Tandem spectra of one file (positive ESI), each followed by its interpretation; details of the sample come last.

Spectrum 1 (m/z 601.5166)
93.070 (13, C7H9+), 95.085 (50, C7H11+), 97.101 (16, C7H13+), 105.070 (4, C8H9+), 107.085 (13, C8H11+), 109.101 (37, C8H13+), 111.080 (4, C7H11O+), 111.117 (8, C8H15+), 119.085 (5, C9H11+), 121.101 (26, C9H13+), 123.117 (20, C9H15+), 133.101 (8, C10H13+), 135.117 (25, C10H15+), 137.132 (10, C10H17+), 147.117 (7, C11H15+), 149.132 (16, C11H17+), 151.148 (6, C11H19+), 161.132 (7, C12H17+), 163.148 (9, C12H19+), 165.164 (4, C12H21+), 175.148 (6, C13H19+), 245.226 (6, C18H29+), 247.242 (8, C18H31+), 263.237 (20, C18H31O+), 265.252 (14, C18H33O+), 527.483 (6, C36H63O2+ (loss of C3H6O2)), 545.493 (9, C36H65O3+ (loss of C3H4O)), 601.519 (100, C39H69O4+ precursor)
Result: Tentative composition C39H69O4+. RT = 27.8 min

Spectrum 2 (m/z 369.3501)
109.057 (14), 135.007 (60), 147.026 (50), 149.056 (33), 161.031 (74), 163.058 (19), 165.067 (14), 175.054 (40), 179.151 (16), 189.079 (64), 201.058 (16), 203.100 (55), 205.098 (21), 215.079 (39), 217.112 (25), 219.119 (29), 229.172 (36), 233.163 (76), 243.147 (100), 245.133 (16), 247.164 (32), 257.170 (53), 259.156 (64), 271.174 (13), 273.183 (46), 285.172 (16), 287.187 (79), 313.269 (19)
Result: The ion is C27H45+. A better scan would help confirm this. Much of the strong signal is not assigned to this ion. RT = 27.9 min

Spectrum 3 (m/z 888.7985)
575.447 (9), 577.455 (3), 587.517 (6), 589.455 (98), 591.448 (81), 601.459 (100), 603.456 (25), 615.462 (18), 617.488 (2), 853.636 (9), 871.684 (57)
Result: The ion is C56H106NO6+. A better scan would help confirm this. Much of the strong signal is not assigned to this ion. RT = 27.9 min

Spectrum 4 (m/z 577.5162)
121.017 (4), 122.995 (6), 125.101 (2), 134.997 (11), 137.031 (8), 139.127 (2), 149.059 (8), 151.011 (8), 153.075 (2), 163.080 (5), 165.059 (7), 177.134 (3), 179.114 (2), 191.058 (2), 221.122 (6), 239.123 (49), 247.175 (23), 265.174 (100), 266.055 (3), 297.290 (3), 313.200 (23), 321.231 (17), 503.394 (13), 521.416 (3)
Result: The ion is C37H69O4+. A better scan would help confirm this. Much of the strong signal is not assigned to this ion. RT = 28.0 min

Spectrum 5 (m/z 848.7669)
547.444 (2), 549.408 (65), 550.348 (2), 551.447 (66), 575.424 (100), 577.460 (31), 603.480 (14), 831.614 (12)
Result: The ion is C53H102NO6+. A better scan would help confirm this. Much of the strong signal is not assigned to this ion. RT = 27.9 min

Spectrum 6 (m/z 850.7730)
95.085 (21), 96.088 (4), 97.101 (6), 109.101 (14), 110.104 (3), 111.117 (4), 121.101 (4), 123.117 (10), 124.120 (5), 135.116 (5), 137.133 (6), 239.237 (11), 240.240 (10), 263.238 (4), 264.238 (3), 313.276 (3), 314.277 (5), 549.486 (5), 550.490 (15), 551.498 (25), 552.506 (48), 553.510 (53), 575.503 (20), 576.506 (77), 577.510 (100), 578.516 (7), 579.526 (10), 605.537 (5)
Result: The ion is C53H102NO6+. What was isolated is the M+2 isotope of that ion. RT = 27.7 min

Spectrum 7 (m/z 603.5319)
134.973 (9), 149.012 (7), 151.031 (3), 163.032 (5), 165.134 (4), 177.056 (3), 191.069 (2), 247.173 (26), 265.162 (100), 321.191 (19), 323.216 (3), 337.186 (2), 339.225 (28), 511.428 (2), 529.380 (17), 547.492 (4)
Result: The ion is C39H71O4+. A better scan would help confirm this. Much of the strong signal is not assigned to this ion. RT = 28.1 min

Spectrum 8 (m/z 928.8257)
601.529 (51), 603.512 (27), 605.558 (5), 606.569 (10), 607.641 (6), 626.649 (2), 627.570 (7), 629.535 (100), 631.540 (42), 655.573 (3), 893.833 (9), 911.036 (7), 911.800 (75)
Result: The ion is C59H110NO6+. A better scan would help confirm this. RT = 28.1 min

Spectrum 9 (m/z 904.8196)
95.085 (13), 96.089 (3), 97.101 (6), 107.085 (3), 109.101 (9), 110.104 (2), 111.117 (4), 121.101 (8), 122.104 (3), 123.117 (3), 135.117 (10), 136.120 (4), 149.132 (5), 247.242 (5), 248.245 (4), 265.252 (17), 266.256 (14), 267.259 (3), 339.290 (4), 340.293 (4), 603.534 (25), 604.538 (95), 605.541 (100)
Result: The ion is C57H108NO6+. What was isolated is the M+2 isotope of that ion. RT = 28.0 min

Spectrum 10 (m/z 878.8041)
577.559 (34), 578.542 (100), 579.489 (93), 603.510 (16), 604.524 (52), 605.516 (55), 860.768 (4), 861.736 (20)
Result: Tentative composition C55H106NO6+. What was isolated is the M+2 isotope of that ion. RT = 28.0 min

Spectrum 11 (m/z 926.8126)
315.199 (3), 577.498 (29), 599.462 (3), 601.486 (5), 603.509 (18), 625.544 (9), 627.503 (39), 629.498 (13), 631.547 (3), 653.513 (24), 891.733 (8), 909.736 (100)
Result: The ion is C59H108NO6+. A better scan would help confirm this. Much of the strong signal is not assigned to this ion. RT = 27.8 min

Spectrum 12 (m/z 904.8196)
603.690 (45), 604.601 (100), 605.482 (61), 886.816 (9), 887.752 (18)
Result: Tentative composition C57H108NO6+. What was isolated is the M+2 isotope of that ion. RT = 28.0 min

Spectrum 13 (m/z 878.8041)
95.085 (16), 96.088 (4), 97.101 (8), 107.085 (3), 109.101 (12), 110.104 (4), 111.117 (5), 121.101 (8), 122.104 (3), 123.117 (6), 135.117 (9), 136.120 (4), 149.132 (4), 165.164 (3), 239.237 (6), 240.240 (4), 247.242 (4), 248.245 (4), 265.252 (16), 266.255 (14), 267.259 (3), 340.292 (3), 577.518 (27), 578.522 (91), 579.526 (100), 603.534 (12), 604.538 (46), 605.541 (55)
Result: Tentative composition C55H106NO6+. What was isolated is the M+2 isotope of that ion. RT = 28.0 min

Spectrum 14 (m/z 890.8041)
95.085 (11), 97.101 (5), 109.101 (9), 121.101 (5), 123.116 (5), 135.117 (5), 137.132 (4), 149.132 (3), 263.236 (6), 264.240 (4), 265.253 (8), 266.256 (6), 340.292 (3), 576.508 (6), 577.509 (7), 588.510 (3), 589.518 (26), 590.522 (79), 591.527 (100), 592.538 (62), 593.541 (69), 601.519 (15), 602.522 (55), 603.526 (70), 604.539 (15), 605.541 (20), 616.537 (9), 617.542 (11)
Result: The ion is C56H106NO6+. What was isolated is the M+2 isotope of that ion. RT = 27.9 min

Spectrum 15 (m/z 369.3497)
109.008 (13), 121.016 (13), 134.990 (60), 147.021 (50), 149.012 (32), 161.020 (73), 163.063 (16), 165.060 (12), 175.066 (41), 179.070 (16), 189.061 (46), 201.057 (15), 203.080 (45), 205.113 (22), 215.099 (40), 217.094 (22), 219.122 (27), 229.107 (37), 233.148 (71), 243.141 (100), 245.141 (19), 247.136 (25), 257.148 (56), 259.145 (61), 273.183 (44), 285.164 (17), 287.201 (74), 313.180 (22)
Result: The ion is C27H45+. A better scan would help confirm this. Much of the strong signal is not assigned to this ion. RT = 27.8 min

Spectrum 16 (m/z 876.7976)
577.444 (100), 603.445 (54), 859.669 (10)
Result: The ion is C55H106NO6+. A better scan would help confirm this. Much of the strong signal is not assigned to this ion. RT = 28.0 min

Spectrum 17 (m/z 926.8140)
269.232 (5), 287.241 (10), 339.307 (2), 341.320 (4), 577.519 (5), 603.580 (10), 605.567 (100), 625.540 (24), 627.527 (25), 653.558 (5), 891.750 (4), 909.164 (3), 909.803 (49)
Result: Tentative composition C59H108NO6+. RT = 27.9 min

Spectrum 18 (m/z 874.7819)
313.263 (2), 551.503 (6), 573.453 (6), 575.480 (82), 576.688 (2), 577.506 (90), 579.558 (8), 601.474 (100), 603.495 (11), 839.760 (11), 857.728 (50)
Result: Tentative composition C55H104NO6+. Much of the strong signal is not assigned to this ion. RT = 27.9 min

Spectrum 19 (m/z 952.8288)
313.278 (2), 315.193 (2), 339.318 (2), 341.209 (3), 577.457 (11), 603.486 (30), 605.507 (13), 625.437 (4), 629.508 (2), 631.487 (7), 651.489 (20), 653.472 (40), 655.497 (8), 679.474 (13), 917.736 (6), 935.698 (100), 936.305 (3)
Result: Tentative composition C61H110NO6+. Much of the strong signal is not assigned to this ion. RT = 27.9 min

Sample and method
Organism: Homo sapiens
Acquired on: LTQ Velos ETD
Sample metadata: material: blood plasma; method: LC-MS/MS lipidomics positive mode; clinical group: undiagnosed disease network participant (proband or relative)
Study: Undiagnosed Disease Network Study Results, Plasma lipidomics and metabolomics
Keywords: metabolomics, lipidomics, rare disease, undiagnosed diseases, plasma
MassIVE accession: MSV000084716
